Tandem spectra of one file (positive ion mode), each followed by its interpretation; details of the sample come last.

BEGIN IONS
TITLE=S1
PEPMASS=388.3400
111.0435 40 C6H7O2+
129.0537 100 C6H9O3+
130.0575 5
133.0847 5
147.0639 71 C6H11O4+
149.0224 12
167.0912 4
END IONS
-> [M+NH4]+ of C22H42O4, probably Di(2-ethylhexyl) adipate, CCCCC(CC)COC(=O)CCCCC(=O)OCC(CC)CCCC. Likely class: Fatty Acyls. Retention 9.2 min.
Ranked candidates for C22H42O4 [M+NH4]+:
  0.75 Di(2-ethylhexyl) adipate, CCCCC(CC)COC(=O)CCCCC(=O)OCC(CC)CCCC
  0.25 something else

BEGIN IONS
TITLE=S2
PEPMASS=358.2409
56.9184 3
59.0495 97 C3H7O+
73.0469 7
80.0159 4
87.0438 5 C4H7O2+
89.0595 100 C4H9O2+
91.0573 55
92.0442 5
103.0749 81 C5H11O2+
133.0845 38 C6H13O3+
147.1003 7 C7H15O3+
337.1975 5
342.9930 5
END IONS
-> [M+NH4]+ of C15H32O8; a weak lead is COCCOCCOCCOCCOCCOCCOCCO or something close to it. Retention 9.3 min.
Ranked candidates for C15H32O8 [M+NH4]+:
  0.45 COCCOCCOCCOCCOCCOCCOCCO
  0.55 something else

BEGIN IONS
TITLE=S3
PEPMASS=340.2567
59.0494 23 C3H7O+
73.0468 7
87.0439 12 C4H7O2+
89.0595 12
91.0572 100
92.0368 30 C5H4N2+•
101.0593 65 C5H9O2+
114.0903 6 C6H12NO+
209.1630 13 C12H21N2O+ (loss of C6H13NO2)
268.9756 9
285.0061 26
322.2458 20 C18H32N3O2+ (loss of H2O)
END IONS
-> Ion formula probably C18H34N3O3+. This spectrum alone may not be enough to confirm it. Retention 9.3 min.
Ranked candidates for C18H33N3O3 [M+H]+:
  0.32 O=C1CCCCCNC(=O)CCCCCNC(=O)CCCCCN1
  0.68 something else

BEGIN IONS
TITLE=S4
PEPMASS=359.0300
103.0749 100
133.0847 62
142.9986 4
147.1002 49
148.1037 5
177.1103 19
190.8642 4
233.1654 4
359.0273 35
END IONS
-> Low-mass fragments fit 103.0749 C5H11O2+. Ranked ion formulas (unconfirmed): C12H17NaO7PS+, score 0.15. Retention 9.3 min.

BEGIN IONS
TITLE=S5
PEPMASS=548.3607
70.0652 4
84.0632 3
87.0440 9 C4H7O2+
89.0595 100 C4H9O2+
90.0627 4
107.9663 4
133.0847 33 C6H13O3+
157.0825 58
169.8790 4
183.1346 3
365.8093 4
END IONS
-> Likely formula C24H50O12 ([M+NH4]+, ion C24H54NO12+). Likely class: Organooxygen compounds. Retention 9.3 min.
Ranked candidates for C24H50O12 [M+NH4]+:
  0.09 OCCOCCOCCOCCOCCOCCCCOCCOCCOCCOCCOCCO (in silico)
  0.07 CCC(COCCOCCOCCO)(COCCOCCOCCO)COCCOCCOCCO
  0.03 CCOCCOCCOCCOCCOCCOCCOCCOCCOCCOCCOCCO (in silico)
  0.81 something else

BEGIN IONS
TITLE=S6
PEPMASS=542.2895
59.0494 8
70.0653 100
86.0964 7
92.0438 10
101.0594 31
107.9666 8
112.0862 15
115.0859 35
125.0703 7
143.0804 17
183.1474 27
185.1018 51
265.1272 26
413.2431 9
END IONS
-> Low-mass fragments fit 143.0804 C6H11N2O2+, 125.0703 C6H9N2O+, 115.0859 C5H11N2O+, 112.0862 C5H10N3+, 101.0594 C5H9O2+, 86.0964 C5H12N+, 70.0653 C4H8N+, 59.0494 C3H7O+. Retention 9.4 min.

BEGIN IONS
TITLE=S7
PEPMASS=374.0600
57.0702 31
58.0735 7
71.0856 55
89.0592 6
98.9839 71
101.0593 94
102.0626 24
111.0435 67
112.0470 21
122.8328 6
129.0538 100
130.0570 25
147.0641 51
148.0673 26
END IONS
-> Ranked ion formulas (unconfirmed): C14H17NO9P+, score 0.51. Top candidate: [M+H]+ of C14H16NO9P. If C14H17NO9P+: fragment formulas: 147.0641 C6H11O4+, 129.0538 C6H9O3+, 111.0435 C6H7O2+, 101.0593 C5H9O2+, 98.9839 H4O4P+, 89.0592 C4H9O2+, 71.0856 C5H11+, 57.0702 C4H9+. Retention 9.4 min.

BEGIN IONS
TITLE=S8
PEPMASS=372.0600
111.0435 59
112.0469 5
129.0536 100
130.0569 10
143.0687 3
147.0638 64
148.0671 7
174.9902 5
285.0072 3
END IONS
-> Low-mass fragments fit 129.0536 C6H9O3+, 111.0435 C6H7O2+. Ranked ion formulas (unconfirmed): C15H15N3NaO5S+, score 0.11. Retention 9.4 min.

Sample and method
Organism or sample type: Theonella swinhoei
MS platform: Q Exactive
Run details: strain: yellow chemotype
Study: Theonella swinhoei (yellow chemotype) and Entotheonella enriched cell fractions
